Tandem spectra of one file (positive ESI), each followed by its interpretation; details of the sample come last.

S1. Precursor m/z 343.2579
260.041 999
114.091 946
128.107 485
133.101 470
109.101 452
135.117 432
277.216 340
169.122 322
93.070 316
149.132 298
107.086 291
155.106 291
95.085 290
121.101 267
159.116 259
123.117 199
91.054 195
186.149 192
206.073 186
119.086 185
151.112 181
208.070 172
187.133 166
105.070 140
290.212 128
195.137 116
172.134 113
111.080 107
Tentative composition C18H35N2O4+. The call may need more than this one scan. Retention 534 s.

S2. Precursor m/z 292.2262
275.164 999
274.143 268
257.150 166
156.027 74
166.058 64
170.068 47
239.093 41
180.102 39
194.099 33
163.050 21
Tentative composition C18H30NO2+. Some main peaks are unassigned, so the spectrum may be mixed. Retention 541 s.

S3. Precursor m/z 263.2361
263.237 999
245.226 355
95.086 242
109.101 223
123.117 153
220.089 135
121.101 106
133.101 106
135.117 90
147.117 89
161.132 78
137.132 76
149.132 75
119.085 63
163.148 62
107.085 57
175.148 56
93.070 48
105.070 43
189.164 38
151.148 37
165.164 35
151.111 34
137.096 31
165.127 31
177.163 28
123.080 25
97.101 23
Neutral losses: H2O to 245.226. The ion is C18H31O+. Likely class: Fatty Acyls. Retention 569 s.

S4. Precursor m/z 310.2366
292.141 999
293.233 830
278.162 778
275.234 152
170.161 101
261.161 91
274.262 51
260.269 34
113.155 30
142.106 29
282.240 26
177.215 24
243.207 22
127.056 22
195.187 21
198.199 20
The ion is C18H32NO3+. A better scan would help confirm this. Some main peaks are unassigned, so the spectrum may be mixed. Retention 572 s.

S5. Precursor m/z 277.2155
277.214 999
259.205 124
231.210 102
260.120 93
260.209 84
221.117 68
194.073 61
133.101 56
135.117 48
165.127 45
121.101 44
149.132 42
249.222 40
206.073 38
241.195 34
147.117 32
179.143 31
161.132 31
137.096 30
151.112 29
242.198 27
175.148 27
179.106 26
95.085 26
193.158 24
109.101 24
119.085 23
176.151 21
Neutral losses: H2O to 259.205, CO to 249.222, 2 H2O to 241.195, CH2O2 to 231.210. Tentative composition C18H29O2+. Retention 576 s.

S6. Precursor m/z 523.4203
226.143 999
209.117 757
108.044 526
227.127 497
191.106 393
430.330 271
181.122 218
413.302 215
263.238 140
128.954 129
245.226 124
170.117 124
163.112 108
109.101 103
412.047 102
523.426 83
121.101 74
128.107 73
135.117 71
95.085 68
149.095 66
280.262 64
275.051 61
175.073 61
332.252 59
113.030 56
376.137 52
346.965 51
Small ions: 170.117 C9H16NO2+, 163.112 C11H15O+, 121.101 C9H13+, 109.101 C8H13+, 108.044 C6H6NO+. Formula: undetermined. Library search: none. Retention 579 s.

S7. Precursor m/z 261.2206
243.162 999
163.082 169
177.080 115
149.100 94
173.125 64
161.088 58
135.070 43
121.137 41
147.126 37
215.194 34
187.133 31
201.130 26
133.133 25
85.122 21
The ion is C18H29O+. A better scan would help confirm this. Some main peaks are unassigned, so the spectrum may be mixed. Retention 582 s.

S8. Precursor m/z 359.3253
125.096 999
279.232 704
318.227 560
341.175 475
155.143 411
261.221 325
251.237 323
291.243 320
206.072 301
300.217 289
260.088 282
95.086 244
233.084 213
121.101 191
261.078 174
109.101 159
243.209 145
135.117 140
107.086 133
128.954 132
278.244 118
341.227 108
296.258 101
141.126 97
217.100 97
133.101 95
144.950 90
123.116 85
Small ions: 155.143 C10H19O+, 125.096 C8H13O+, 121.101 C9H13+, 109.101 C8H13+, 95.086 C7H11+. Formula: undetermined. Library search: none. Retention 615 s.

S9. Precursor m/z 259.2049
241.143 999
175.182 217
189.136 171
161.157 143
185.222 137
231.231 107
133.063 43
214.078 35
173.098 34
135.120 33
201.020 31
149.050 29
Tentative composition C18H27O+. Another ion of the same compound would help confirm this. Some main peaks are unassigned, so the spectrum may be mixed. Retention 620 s.

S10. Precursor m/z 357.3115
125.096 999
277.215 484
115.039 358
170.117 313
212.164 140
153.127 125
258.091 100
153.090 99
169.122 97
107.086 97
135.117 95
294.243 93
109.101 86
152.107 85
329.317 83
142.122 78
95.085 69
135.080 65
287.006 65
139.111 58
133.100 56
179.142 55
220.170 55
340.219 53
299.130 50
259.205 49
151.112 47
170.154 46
Small ions: 170.117 C9H16NO2+, 169.122 C10H17O2+, 153.127 C10H17O+, 125.096 C8H13O+, 115.039 C5H7O3+. Formula: undetermined. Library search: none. Retention 623 s.

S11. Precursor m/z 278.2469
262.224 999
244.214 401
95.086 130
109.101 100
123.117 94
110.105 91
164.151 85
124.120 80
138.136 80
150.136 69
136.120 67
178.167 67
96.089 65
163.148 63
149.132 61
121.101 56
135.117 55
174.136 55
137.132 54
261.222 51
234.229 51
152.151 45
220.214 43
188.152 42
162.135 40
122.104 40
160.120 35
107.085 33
The ion is C18H32NO+. A better scan would help confirm this. Some main peaks are unassigned, so the spectrum may be mixed. Retention 626 s.

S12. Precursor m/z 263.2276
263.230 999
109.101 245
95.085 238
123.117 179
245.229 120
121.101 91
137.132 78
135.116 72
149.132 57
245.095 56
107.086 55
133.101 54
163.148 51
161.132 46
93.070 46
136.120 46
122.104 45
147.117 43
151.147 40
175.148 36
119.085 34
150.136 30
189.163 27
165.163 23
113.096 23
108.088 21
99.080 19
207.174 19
Formula: undetermined. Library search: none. Retention 643 s.

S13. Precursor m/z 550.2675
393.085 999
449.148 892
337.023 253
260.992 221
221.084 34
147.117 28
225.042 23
Formula: undetermined. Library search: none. Retention 645 s.

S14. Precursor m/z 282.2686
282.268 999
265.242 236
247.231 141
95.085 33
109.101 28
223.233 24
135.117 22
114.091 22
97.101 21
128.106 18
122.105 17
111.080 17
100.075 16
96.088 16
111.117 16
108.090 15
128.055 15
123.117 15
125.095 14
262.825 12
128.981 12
Neutral losses: NH3 to 265.242. Formula: undetermined. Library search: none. Retention 672 s.

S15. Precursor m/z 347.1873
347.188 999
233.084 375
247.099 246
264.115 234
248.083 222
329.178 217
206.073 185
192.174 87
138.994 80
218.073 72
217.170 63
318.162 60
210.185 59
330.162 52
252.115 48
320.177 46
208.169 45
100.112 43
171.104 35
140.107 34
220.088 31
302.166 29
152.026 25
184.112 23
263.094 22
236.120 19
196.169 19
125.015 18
Neutral losses: NH3 to 330.162, H2O to 329.178, HCN to 320.177. C20H28ClN2O+; most likely C20H27ClN2O as [M+H]+. No structure assigned. Retention 686 s.

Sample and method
Organism: Mus musculus
MS platform: LTQ Orbitrap Velos
Treatment: wild-type West Nile virus
Method: LC-MS/MS lipidomics, positive mode, C18 150 mm
Strain: C57BL/6J
Time: 6 days
Extract: MPLEx chloroform/methanol, lipid phase
Material: brain cortex
Study: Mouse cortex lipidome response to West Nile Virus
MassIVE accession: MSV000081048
